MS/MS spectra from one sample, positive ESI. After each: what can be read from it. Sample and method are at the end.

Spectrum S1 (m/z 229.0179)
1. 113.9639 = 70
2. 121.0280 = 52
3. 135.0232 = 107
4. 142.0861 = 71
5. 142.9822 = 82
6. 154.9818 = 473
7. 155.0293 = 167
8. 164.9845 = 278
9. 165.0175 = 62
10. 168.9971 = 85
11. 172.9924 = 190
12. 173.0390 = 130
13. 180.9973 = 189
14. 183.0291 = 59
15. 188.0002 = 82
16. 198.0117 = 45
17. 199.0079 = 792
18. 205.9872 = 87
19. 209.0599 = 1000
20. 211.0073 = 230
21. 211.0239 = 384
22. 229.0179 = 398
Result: Precursor loses H2O to 211.0073, CH2O to 199.0079. Elutes at 1.5 min.

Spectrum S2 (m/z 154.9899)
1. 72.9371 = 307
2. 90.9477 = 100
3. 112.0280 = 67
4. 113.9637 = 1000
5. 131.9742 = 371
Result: Reads as inorganic or metal-containing ion. Estimated probability 0.80. Elutes at 1.5 min.

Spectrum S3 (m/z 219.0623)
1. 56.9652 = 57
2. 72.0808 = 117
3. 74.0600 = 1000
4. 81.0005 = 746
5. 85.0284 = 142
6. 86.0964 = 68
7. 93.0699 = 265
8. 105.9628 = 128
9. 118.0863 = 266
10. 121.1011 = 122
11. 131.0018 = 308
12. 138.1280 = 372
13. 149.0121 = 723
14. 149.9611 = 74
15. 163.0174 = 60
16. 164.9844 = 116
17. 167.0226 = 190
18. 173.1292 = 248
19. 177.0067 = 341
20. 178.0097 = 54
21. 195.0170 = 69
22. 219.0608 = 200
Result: Tentative composition C10H12NaO4+. Another ion of the same compound would help confirm this. Some main peaks are unassigned, so the spectrum may be mixed. Elutes at 1.5 min.

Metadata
Source: Ursus arctos
Instrument: Q Exactive
This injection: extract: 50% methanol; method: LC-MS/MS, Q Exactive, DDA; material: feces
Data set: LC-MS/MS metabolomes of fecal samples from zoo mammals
Keywords: Feces
Accession: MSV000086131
